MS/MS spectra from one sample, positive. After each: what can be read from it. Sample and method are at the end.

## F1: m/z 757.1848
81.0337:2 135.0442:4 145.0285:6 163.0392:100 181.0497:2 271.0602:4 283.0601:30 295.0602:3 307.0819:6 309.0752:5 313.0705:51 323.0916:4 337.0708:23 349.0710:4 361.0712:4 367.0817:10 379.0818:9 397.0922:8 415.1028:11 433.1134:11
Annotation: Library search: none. Ranked ion formulas (unconfirmed): C32H37O21+ 0.88. The first would be C32H36O21 as [M+H]+. If C32H37O21+: peaks explained: 433.1134 C21H21O10+, 415.1028 C21H19O9+, 397.0922 C21H17O8+, 379.0818 C21H15O7+, 367.0817 C20H15O7+, 361.0712 C21H13O6+, 349.0710 C20H13O6+, 337.0708 C19H13O6+, 313.0705 C17H13O6+, 309.0752 C18H13O5+, 307.0819 C15H15O7+, 283.0601 C16H11O5+, 271.0602 C15H11O5+, 163.0392 C9H7O3+, 145.0285 C9H5O2+, 135.0442 C8H7O2+. tR 2.5 min.

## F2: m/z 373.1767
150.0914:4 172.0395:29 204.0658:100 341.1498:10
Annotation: Ion formula probably C20H25N2O5+. Confidence 0.78. tR 4.0 min.
Peak assignments: 150.0914: C9H12NO+; 172.0395: C10H6NO2+; 204.0658: C11H10NO3+; 341.1498: C19H21N2O4+ (CH4O lost)

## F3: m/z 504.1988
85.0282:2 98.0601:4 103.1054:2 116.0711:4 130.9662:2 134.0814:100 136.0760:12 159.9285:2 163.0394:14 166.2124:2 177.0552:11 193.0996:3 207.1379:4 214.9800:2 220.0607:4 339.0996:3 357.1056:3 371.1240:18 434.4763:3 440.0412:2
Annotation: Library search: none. Ranked ion formulas (unconfirmed): C24H30N3O9+ 0.39. Low-mass fragments fit 136.0760 C8H10NO+, 134.0814 C5H12NO3+. tR 2.6 min.

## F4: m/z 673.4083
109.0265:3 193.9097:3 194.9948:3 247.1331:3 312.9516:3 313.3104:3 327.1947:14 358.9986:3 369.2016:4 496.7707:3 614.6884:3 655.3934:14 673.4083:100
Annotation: C37H57N2O9+; most likely C37H56N2O9 as [M+H]+. No structure assigned. tR 4.9 min.

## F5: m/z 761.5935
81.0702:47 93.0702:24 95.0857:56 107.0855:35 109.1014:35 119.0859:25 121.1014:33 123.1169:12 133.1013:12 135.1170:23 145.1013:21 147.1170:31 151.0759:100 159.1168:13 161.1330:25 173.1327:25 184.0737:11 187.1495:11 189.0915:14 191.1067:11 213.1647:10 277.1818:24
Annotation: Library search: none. Formula: undetermined. Low-mass fragments fit 173.1327 C13H17+, 161.1330 C12H17+, 159.1168 C12H15+, 151.0759 C9H11O2+, 147.1170 C11H15+, 145.1013 C11H13+, 135.1170 C10H15+, 133.1013 C10H13+, 123.1169 C9H15+, 121.1014 C9H13+, 119.0859 C9H11+, 109.1014 C8H13+, 107.0855 C8H11+, 95.0857 C7H11+, 93.0702 C7H9+, 81.0702 C6H9+. tR 7.3 min.

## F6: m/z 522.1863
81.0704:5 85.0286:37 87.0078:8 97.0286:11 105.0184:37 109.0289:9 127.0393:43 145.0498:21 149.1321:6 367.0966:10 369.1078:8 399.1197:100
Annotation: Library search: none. Formula: undetermined. Low-mass fragments fit 149.1321 C11H17+, 145.0498 C6H9O4+, 127.0393 C6H7O3+, 109.0289 C6H5O2+, 105.0184 C3H5O4+, 97.0286 C5H5O2+, 87.0078 C3H3O3+, 85.0286 C4H5O2+. tR 3.5 min.

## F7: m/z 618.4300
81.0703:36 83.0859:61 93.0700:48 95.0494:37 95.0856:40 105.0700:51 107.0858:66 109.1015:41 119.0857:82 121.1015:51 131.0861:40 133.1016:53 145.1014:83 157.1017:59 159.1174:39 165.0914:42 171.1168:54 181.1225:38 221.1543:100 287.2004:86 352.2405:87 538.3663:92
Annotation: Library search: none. Ranked ion formulas (unconfirmed): C36H61NO5P+ 0.20. Low-mass fragments fit 171.1168 C13H15+, 165.0914 C10H13O2+, 159.1174 C12H15+, 157.1017 C12H13+, 145.1014 C11H13+, 133.1016 C10H13+, 131.0861 C10H11+, 121.1015 C9H13+, 119.0857 C9H11+, 109.1015 C8H13+, 107.0858 C8H11+, 105.0700 C8H9+, 95.0856 C7H11+, 95.0494 C6H7O+, 93.0700 C7H9+, 83.0859 C6H11+, 81.0703 C6H9+. tR 5.5 min.

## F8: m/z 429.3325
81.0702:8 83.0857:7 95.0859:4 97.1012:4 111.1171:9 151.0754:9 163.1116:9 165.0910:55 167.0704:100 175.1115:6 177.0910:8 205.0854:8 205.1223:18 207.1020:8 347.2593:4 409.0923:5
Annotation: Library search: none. Formula: undetermined. Low-mass fragments fit 163.1116 C11H15O+, 111.1171 C8H15+, 83.0857 C6H11+, 81.0702 C6H9+. tR 6.3 min.

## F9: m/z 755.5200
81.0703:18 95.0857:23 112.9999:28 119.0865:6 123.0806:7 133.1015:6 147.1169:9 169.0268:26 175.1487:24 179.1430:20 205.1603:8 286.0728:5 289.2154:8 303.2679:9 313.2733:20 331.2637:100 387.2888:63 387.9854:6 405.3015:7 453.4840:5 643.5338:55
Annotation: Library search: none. Formula: undetermined. Low-mass fragments fit 147.1169 C11H15+, 133.1015 C10H13+, 123.0806 C8H11O+, 95.0857 C7H11+, 81.0703 C6H9+. tR 7.4 min.

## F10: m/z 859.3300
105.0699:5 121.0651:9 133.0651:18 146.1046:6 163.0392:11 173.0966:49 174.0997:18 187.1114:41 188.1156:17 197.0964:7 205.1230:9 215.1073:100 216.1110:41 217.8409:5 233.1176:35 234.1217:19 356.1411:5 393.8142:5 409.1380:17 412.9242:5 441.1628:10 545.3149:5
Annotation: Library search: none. Formula: undetermined. Low-mass fragments fit 121.0651 C8H9O+, 105.0699 C8H9+. tR 3.0 min.

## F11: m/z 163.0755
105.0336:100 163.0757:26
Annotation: C10H11O2+; most likely C10H10O2 as [M+H]+. No structure assigned. Confidence 0.89. tR 5.3 min.
Candidates for C10H10O2 [M+H]+, with the chance of each: Benzoylacetone, CC(=O)CC(=O)c1ccccc1: 0.30; Allyl benzoate, C=CCOC(=O)c1ccccc1: 0.25; 1-(7-methoxycyclohepta-1,3,4,6-tetraen-1-yl)ethanone, COC1=CC=C=CC=C1C(C)=O: 0.12; something else: 0.33
Peak assignments: 105.0336: C7H5O+ (C3H6O lost); 163.0757: C10H11O2+ (precursor)

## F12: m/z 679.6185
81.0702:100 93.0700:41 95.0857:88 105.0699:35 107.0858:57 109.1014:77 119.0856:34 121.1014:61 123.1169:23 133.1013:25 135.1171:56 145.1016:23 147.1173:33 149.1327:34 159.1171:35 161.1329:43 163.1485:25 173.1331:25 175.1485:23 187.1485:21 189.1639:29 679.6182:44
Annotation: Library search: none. Ranked ion formulas (unconfirmed): C50H79+ 0.72. The first would be C50H78 as [M+H]+. If C50H79+: main product ions: 189.1639 C14H21+, 187.1485 C14H19+, 175.1485 C13H19+, 173.1331 C13H17+, 163.1485 C12H19+, 161.1329 C12H17+, 159.1171 C12H15+, 149.1327 C11H17+, 147.1173 C11H15+, 145.1016 C11H13+, 135.1171 C10H15+, 133.1013 C10H13+, 123.1169 C9H15+, 121.1014 C9H13+, 119.0856 C9H11+, 109.1014 C8H13+, 107.0858 C8H11+, 105.0699 C8H9+, 95.0857 C7H11+, 93.0700 C7H9+, 81.0702 C6H9+. tR 7.0 min.

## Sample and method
Organism: Cucumis melo (melon)
MS platform: Q Exactive
Study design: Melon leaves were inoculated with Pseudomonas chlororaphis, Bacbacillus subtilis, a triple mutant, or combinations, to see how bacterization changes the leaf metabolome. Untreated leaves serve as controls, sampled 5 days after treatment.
Material: leaves
Time: 5 days
Treatment: co-inoculation Pseudomonas chlororaphis 1606 + Bacillus subtilis 3610
Project: bacterized leaves
